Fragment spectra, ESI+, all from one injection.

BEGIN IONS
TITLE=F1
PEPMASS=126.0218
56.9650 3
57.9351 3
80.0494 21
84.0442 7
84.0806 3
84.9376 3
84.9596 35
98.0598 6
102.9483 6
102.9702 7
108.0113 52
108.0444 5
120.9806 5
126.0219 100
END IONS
[M+H]+ of C2H7NO3S, probably Taurine, NCCS(=O)(=O)O. It comes off at 7.7 min.

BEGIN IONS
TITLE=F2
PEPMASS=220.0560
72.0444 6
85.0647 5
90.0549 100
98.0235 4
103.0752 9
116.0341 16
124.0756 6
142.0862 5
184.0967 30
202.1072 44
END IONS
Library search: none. No confident formula. Fragments with one fitting formula: 124.0756 C7H10NO+, 116.0341 C4H6NO3+, 90.0549 C3H8NO2+, 72.0444 C3H6NO+. It comes off at 7.7 min.

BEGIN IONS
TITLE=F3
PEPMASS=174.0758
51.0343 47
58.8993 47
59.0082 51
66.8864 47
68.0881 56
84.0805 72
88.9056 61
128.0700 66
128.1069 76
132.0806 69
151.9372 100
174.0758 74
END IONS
Best ion formula, uncertain: C7H12NO4+. It comes off at 7.8 min.

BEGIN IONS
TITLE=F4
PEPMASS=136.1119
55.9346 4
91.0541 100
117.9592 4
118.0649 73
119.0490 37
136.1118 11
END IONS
Composition C9H14N+; not identified further. It comes off at 7.8 min.

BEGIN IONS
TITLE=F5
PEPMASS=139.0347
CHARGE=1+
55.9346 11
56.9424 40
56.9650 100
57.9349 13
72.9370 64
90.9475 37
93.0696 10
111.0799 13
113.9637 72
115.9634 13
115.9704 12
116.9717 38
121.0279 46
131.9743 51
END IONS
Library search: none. No confident formula. It comes off at 7.9 min.

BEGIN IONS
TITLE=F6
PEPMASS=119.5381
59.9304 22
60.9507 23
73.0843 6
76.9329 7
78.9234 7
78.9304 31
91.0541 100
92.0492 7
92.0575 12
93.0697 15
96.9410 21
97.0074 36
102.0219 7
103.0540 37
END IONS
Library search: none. No confident formula. It comes off at 7.9 min.

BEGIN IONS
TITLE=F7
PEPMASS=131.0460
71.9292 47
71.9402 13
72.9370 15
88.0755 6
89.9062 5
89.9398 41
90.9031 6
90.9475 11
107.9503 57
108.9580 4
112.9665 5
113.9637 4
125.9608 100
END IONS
Reads as inorganic or metal-containing ion. Estimated probability 0.80. It comes off at 8.0 min.

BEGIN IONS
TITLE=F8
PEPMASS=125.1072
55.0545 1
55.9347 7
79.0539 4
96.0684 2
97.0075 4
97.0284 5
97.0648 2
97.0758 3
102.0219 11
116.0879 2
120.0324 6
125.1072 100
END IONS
Best ion formula, uncertain: C7H13N2+. Another ion of the same compound would help confirm this. It comes off at 8.0 min.

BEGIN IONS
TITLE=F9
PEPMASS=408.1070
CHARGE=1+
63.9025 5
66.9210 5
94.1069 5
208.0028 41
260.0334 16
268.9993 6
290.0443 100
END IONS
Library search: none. Tentative formulas, best first: C22H18NO7+ (score 0.75, explains 69%). It comes off at 8.0 min.

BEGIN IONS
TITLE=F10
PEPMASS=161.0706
91.0542 24 C7H7+ (loss of C2H2N2O)
118.0650 58 C8H8N+ (loss of HNCO)
119.0491 37 C8H7O+ (loss of CH2N2)
119.9569 3
120.0210 4
133.0654 3
133.0760 5 C8H9N2+ (loss of CO)
161.0708 100 C9H9N2O+ precursor
END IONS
Likely formula C9H8N2O ([M+H]+, ion C9H9N2O+). Estimated probability 0.71. It comes off at 8.0 min.

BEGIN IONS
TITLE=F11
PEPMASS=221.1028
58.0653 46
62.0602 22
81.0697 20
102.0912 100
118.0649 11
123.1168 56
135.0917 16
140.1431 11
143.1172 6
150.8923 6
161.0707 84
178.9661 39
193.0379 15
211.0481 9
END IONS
Composition C10H13N4O2+; not identified further. A better scan would help confirm this. It comes off at 8.1 min.

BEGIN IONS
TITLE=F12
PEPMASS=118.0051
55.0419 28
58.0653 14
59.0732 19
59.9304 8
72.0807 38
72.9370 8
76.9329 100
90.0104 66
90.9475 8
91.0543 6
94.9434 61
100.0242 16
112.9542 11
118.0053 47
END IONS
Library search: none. No confident formula. Neutral losses: CO to 90.0104. It comes off at 8.1 min.

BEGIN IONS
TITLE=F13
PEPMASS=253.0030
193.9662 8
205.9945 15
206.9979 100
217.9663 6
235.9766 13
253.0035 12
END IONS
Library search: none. Tentative formulas, best first: C6H10N2O5PS+ (score 0.19, explains 68%). Neutral losses: NH3 to 235.9766, CH2O2 to 206.9979. It comes off at 8.1 min.

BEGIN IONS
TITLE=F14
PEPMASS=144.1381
60.0447 14 C2H6NO+ (loss of C6H12)
62.0602 55 C2H8NO+ (loss of C6H10)
83.0854 29 C6H11+ (loss of C2H7NO)
84.0805 12 C5H10N+ (loss of C3H8O)
84.9596 31
85.0283 7
85.0646 7 C5H9O+ (loss of C3H9N)
98.0601 24
102.0913 11 C5H12NO+ (loss of C3H6)
102.9700 7
116.9716 9
117.0026 26
120.9648 11
144.1381 100 C8H18NO+ precursor
END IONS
Tentatively 2-(cyclohexylamino)ethanol, OCCNC1CCCCC1 (C8H17NO, [M+H]+). Estimated probability 0.51. It comes off at 8.1 min.
Ranked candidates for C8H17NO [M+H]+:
- 2-(cyclohexylamino)ethanol, OCCNC1CCCCC1 (51%)
- other (49%)

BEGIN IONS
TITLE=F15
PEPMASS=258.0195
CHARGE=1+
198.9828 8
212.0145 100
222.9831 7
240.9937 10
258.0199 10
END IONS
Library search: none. No confident formula. Neutral losses: NH3 to 240.9937, CH2O2 to 212.0145. It comes off at 8.1 min.

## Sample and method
Species: Homo sapiens
Sample metadata: material: serum; method: LC-MS/MS positive, data-dependent MS2 setting IE2
Study: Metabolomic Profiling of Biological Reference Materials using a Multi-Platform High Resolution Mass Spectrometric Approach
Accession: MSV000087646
